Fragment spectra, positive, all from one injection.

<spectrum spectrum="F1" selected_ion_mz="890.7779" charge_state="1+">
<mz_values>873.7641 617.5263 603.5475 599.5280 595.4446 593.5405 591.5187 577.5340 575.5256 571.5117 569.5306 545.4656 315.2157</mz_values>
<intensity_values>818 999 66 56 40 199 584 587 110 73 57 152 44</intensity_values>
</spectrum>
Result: Best ion formula, uncertain: C55H104NO7+. This scan alone may not settle the call. Retention 1547 s.

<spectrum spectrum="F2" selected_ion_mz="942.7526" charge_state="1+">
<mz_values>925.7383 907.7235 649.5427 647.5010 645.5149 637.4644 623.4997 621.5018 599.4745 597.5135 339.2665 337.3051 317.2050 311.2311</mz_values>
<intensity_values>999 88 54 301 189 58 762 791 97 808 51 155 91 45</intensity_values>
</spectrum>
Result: Best ion formula, uncertain: C61H100NO6+. Retention 1567 s.

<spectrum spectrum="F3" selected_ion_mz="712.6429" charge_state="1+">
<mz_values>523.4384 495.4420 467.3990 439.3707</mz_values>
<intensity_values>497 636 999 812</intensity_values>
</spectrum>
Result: Best ion formula, uncertain: C43H86NO6+. This scan alone may not settle the call. Retention 1551 s.

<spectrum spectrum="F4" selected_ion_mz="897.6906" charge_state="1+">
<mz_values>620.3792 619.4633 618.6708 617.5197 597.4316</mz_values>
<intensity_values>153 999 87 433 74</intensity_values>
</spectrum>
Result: Ion formula C57H94NaO6+; adduct and structure open. This ion alone may not settle the call. Retention 1554 s.

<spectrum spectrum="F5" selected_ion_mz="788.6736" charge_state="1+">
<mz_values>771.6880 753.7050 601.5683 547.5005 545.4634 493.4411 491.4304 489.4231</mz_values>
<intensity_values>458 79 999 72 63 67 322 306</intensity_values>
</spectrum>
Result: Best ion formula, uncertain: C49H90NO6+. Retention 1543 s.

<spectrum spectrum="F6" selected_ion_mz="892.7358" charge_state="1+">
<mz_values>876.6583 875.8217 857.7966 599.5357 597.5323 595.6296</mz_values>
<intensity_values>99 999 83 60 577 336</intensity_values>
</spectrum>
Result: Best ion formula, uncertain: C57H98NO6+. This scan alone may not settle the call. Some main peaks are unassigned, so the spectrum may be mixed. Retention 1552 s.

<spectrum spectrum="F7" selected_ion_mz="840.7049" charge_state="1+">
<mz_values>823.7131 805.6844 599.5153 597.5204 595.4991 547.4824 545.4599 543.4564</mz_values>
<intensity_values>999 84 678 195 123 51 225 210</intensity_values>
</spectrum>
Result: Best ion formula, uncertain: C53H94NO6+. This scan alone may not settle the call. Retention 1549 s.

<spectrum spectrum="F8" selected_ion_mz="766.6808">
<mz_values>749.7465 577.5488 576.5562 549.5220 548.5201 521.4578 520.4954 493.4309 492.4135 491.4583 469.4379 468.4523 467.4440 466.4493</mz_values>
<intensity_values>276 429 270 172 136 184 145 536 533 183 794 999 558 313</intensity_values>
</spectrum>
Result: Best ion formula, uncertain: C47H90NO6+. What was isolated is the M+2 isotope of that ion. Retention 1562 s.

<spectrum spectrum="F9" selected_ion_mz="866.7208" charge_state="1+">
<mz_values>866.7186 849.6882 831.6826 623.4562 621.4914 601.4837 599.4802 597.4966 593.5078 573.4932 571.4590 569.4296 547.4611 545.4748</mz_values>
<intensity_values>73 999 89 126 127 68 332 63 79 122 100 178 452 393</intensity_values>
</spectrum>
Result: Best ion formula, uncertain: C55H96NO6+. Retention 1565 s.

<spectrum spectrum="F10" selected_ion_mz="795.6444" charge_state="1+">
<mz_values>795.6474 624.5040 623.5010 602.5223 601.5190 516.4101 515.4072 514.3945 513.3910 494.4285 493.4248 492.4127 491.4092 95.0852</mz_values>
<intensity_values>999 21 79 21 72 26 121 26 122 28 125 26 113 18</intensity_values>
<assignment>"C49H88NaO6+ precursor" "" "C39H68NaO4+ (C10H20O2 lost)" "" "C39H69O4+ (C10H19NaO2 lost)" "" "" "" "" "" "C31H57O4+" "" "C31H55O4+" "C7H11+"</assignment>
</spectrum>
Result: Best ion formula, uncertain: C49H88NaO6+. Retention 1563 s.

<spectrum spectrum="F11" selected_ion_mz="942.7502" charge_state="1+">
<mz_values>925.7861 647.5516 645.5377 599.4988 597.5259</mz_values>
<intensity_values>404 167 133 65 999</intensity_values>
<assignment>"" "C48H71+" "" "" "C43H67N+•"</assignment>
</spectrum>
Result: Best ion formula, uncertain: C61H100NO6+. Class: Glycerolipids. (p = 0.77). Retention 1557 s.

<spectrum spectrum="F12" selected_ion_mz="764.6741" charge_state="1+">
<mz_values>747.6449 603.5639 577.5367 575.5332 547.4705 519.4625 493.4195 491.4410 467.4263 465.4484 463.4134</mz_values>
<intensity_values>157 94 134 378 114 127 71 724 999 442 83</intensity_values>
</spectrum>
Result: Best ion formula, uncertain: C47H90NO6+. Retention 1566 s.

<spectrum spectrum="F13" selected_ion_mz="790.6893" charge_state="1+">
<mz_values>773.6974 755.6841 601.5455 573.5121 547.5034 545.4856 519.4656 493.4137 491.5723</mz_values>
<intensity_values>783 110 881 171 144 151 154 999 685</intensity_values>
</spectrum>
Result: Best ion formula, uncertain: C49H92NO6+. Retention 1559 s.

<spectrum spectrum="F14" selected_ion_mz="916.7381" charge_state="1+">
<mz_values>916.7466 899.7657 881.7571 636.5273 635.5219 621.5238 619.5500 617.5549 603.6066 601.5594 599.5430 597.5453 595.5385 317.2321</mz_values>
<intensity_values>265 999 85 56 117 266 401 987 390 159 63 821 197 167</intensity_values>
<assignment>"C59H98NO6+ precursor" "" "" "" "C39H71O6+" "C42H69O3+" "C39H73NO4+•" "" "C41H79O2+" "C43H71N+•" "" "C37H73O5+" "" "C17H33O5+"</assignment>
</spectrum>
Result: Best ion formula, uncertain: C59H98NO6+. This scan alone may not settle the call. (p = 0.73). Retention 1546 s.

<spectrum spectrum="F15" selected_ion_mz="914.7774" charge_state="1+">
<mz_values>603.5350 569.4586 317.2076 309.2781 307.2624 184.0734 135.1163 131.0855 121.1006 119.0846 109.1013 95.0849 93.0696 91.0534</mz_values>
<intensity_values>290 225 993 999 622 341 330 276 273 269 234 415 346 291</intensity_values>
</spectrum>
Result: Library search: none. No confident formula. Low-mass fragments fit 135.1163 C10H15+, 131.0855 C10H11+, 121.1006 C9H13+, 119.0846 C9H11+, 109.1013 C8H13+, 95.0849 C7H11+, 93.0696 C7H9+, 91.0534 C7H7+. Often a marker: 91.0534 (benzyl or tropylium); isomers are possible. Retention 1544 s.

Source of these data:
Species: Homo sapiens
Acquired on: LTQ Velos ETD
Study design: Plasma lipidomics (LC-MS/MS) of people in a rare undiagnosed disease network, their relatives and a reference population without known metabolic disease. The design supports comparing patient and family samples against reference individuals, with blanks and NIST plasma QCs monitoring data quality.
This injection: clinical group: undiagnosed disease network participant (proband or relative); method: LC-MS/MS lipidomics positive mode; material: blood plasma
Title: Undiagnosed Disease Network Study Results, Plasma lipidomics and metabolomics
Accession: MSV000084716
